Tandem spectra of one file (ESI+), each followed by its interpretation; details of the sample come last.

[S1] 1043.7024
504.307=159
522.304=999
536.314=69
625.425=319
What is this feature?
The ion is C52H105N2O14P2+. This scan alone may not settle the call. Much of the strong signal is not assigned to this ion. RT = 473 s

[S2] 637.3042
337.024=69 [C11H15O8P2+]
393.086=155 [C15H23O8P2+]
469.118=43 [C21H27O8P2+ loss of C12H24]
525.180=383 [C25H35O8P2+ loss of C8H16]
581.242=999 [C29H43O8P2+ loss of C4H8]
637.305=130 [precursor]
Annotation?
Best ion formula, uncertain: C33H51O8P2+. Another ion of the same compound would help confirm this. (p = 0.69). RT = 477 s

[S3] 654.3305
101.969=21
119.957=20
147.089=22
184.073=72 [C5H15NO4P+]
245.843=24
337.025=45
369.182=102 [C19H30O5P+]
393.086=53 [C15H23O8P2+]
469.091=26
493.171=21
525.180=258 [C25H35O8P2+ loss of C8H19N]
542.207=27
581.242=999 [C29H43O8P2+ loss of C4H11N]
598.271=85 [C29H46NO8P2+ loss of C4H8]
637.305=410 [C33H51O8P2+ loss of NH3]
654.328=92 [precursor]
Annotation?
Best ion formula, uncertain: C33H54NO8P2+. (p = 0.58). RT = 478 s.
Ranked candidates for C33H50O8P2 [M+NH4]+: 0.33 CC(C)(C)c1ccc(OP2(=O)OCC3(CO2)COP(=O)(Oc2ccc(C(C)(C)C)cc2C(C)(C)C)OC3)c(C(C)(C)C)c1; 0.67 something else

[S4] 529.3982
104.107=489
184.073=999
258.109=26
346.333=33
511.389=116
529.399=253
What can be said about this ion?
Tentative formulas, best first: C32H53N2O4+ (89% of fragment height); C25H58N2O7P+ (100% of fragment height). If right, neutral C32H52N2O4, [M+H]+. Under C32H53N2O4+: assigned ions: 511.389 C32H51N2O3+, 104.107 C5H14NO+. Neutral losses: H2O to 511.389. RT = 478 s

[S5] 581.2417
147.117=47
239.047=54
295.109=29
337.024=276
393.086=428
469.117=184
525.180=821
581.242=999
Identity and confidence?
Tentative formulas, best first: C29H43O8P2+ (100% of fragment height). Neutral losses: C4H8 to 525.180. Low-mass fragments fit 147.117 C11H15+. RT = 481 s

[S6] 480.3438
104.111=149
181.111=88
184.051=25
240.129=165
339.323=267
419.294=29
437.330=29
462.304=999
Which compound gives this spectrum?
Best ion formula, uncertain: C24H51NO6P+. Much of the strong signal is not assigned to this ion. RT = 494 s

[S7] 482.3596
104.107=999 [C5H14NO+]
125.000=36
184.073=205 [C5H15NO4P+]
482.360=587 [precursor]
What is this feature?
Likely the lipid LPC O-16:0 (C24H52NO6P, [M+H]+). (p = 0.84). RT = 497 s

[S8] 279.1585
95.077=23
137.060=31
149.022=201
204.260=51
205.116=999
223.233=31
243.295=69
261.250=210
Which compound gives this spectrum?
The ion is C16H23O4+. This scan alone may not settle the call. Much of the strong signal is not assigned to this ion. RT = 504 s

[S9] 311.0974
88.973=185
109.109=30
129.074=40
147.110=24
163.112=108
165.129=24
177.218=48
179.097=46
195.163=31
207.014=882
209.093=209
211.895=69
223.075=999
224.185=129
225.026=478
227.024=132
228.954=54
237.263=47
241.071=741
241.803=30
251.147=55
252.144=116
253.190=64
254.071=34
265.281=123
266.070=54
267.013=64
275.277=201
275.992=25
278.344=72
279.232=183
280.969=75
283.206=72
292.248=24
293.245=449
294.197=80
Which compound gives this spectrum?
Likely siloxane background ion. This scan alone may not settle the call. (p = 0.93). RT = 505 s

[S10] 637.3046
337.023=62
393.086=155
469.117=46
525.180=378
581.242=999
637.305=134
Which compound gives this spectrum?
Tentative formulas, best first: C28H46N4NaO11+ (100% of fragment height). Neutral losses: C4H8 to 581.242. RT = 511 s

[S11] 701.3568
189.031=141 [C7H10O4P+]
241.063=209 [C11H14O4P+]
245.094=363 [C11H18O4P+]
301.156=29
345.146=22
401.208=999 [C20H34O6P+]
Which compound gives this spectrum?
Best ion formula, uncertain: C35H59O10P2+. (p = 0.75). RT = 515 s

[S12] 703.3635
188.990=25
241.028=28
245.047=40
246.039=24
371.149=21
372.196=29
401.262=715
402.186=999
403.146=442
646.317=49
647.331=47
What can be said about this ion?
Best ion formula, uncertain: C35H59O10P2+. What was isolated is the M+2 isotope of that ion. RT = 518 s

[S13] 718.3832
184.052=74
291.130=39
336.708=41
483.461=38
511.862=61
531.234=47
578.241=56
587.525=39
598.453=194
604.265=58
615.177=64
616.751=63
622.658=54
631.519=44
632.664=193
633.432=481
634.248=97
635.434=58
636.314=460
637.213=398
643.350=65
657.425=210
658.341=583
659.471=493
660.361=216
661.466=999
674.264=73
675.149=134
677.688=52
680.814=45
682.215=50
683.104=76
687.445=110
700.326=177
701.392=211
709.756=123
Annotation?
Best ion formula, uncertain: C35H62NO10P2+. Another ion of the same compound would help confirm this. Much of the strong signal is not assigned to this ion. RT = 522 s

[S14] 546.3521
104.107=31
146.982=999 [C2H5NaO4P+]
341.305=679 [C21H41O3+]
363.287=32
487.280=949 [C23H45NaO7P+ loss of C3H9N]
546.354=193 [precursor]
What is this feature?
Likely the lipid LPC 18:0 (C26H54NO7P, [M+Na]+). (p = 0.74). RT = 528 s

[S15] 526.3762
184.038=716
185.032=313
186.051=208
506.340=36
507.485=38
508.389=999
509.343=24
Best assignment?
Best ion formula, uncertain: C26H55NO7P+. What was isolated is the M+2 isotope of that ion. RT = 531 s

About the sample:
Species: Homo sapiens
Acquired on: LTQ Velos ETD
Sample: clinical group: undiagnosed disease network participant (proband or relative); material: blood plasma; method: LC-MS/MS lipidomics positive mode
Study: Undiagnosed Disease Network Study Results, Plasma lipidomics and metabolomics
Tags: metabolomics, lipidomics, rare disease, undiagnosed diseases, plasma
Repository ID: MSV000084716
